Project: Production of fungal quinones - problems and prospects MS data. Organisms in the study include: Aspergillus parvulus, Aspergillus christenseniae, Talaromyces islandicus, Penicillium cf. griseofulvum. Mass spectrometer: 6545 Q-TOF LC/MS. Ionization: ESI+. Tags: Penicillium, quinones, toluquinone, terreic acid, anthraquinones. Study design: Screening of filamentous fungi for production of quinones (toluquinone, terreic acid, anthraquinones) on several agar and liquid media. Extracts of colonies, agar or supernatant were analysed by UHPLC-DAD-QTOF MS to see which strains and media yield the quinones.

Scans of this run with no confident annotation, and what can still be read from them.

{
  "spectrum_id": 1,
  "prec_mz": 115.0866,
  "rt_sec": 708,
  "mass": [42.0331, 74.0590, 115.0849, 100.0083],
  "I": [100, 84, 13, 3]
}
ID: Best ion formula, uncertain: C5H11N2O+. This scan alone may not settle the call. (p = 0.71).
Annotated peaks: 115.0849 C5H11N2O+ precursor | 74.0590 C3H8NO+ | 42.0331 C2H4N+

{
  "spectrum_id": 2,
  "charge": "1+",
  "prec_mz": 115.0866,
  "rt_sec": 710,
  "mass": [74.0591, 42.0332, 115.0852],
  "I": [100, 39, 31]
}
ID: Best ion formula, uncertain: C5H11N2O+. This scan alone may not settle the call. (p = 0.64).
Annotated peaks: 115.0852 C5H11N2O+ precursor | 74.0591 C3H8NO+ | 42.0332 C2H4N+

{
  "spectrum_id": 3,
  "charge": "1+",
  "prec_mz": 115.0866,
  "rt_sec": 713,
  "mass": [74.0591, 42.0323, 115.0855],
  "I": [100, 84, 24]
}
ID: Best ion formula, uncertain: C5H11N2O+. This scan alone may not settle the call. (p = 0.69).
Annotated peaks: 115.0855 C5H11N2O+ precursor | 74.0591 C3H8NO+

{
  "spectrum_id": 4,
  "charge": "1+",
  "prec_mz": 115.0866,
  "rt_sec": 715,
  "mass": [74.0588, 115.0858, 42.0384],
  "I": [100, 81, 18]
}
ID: Best ion formula, uncertain: C5H11N2O+. This scan alone may not settle the call. (p = 0.74).
Annotated peaks: 115.0858 C5H11N2O+ precursor | 74.0588 C3H8NO+

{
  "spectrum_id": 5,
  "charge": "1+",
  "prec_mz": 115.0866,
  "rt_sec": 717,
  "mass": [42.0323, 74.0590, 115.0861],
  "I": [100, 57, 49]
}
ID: Best ion formula, uncertain: C5H11N2O+. This scan alone may not settle the call.

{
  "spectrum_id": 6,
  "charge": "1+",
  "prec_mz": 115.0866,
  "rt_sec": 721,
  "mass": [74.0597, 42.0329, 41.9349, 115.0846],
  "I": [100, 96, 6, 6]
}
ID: Best ion formula, uncertain: C5H11N2O+. This scan alone may not settle the call. (p = 0.74).
Annotated peaks: 74.0597 C3H8NO+ | 42.0329 C2H4N+

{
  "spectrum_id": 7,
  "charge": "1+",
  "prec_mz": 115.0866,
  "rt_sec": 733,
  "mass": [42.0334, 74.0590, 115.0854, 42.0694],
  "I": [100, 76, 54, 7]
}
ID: Best ion formula, uncertain: C5H11N2O+. This scan alone may not settle the call. (p = 0.89).
Annotated peaks: 115.0854 C5H11N2O+ precursor | 74.0590 C3H8NO+ | 42.0334 C2H4N+

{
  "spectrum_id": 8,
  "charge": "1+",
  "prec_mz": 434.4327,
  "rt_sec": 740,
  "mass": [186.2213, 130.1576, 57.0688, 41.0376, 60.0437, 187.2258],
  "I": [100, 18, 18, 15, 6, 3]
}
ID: Fragments with one fitting formula: 130.1576 C8H20N+, 60.0437 C2H6NO+, 57.0688 C4H9+, 41.0376 C3H5+. No confident formula. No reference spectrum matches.

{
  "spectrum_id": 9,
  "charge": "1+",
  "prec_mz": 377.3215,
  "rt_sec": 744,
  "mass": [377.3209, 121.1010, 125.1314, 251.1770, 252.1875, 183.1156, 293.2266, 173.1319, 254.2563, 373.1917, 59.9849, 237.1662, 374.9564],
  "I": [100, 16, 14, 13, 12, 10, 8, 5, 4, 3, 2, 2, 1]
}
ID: Best ion formula, uncertain: C28H41+. Likely class: Steroids and steroid derivatives. (p = 0.57).
Annotated peaks: 377.3209 C28H41+ precursor | 293.2266 C22H29+ | 252.1875 C19H24+• | 251.1770 C19H23+ | 183.1156 C14H15+ | 173.1319 C13H17+ | 125.1314 C9H17+ | 121.1010 C9H13+

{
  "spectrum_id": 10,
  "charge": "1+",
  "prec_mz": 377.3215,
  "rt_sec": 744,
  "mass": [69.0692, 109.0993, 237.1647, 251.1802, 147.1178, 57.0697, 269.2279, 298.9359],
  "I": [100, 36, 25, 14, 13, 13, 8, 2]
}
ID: Best ion formula, uncertain: C28H41+. (p = 0.71).
Annotated peaks: 251.1802 C19H23+ | 237.1647 C18H21+ | 69.0692 C5H9+ | 57.0697 C4H9+

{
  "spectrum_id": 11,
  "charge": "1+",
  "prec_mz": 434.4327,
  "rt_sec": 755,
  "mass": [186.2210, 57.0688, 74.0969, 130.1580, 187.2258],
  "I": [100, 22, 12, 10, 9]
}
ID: Fragments with one fitting formula: 130.1580 C8H20N+, 74.0969 C4H12N+, 57.0688 C4H9+. No confident formula. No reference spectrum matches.

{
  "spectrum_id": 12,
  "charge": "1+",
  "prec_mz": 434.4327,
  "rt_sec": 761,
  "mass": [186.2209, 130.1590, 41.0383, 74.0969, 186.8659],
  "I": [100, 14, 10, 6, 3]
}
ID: Fragments with one fitting formula: 130.1590 C8H20N+, 74.0969 C4H12N+, 41.0383 C3H5+. No confident formula. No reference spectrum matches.

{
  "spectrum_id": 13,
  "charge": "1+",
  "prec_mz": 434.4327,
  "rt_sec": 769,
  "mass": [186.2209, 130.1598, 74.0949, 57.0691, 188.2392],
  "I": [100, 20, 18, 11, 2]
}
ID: Fragments with one fitting formula: 130.1598 C8H20N+, 57.0691 C4H9+. No confident formula. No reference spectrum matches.

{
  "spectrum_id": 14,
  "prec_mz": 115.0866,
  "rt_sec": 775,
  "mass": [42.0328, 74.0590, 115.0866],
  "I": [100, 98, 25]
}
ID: Best ion formula, uncertain: C5H11N2O+. This scan alone may not settle the call. (p = 0.87).
Annotated peaks: 115.0866 C5H11N2O+ precursor | 74.0590 C3H8NO+ | 42.0328 C2H4N+

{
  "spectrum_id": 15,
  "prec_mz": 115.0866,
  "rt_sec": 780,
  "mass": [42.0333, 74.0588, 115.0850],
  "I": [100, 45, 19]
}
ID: Best ion formula, uncertain: C5H11N2O+. (p = 0.59).
Annotated peaks: 115.0850 C5H11N2O+ precursor | 74.0588 C3H8NO+ | 42.0333 C2H4N+
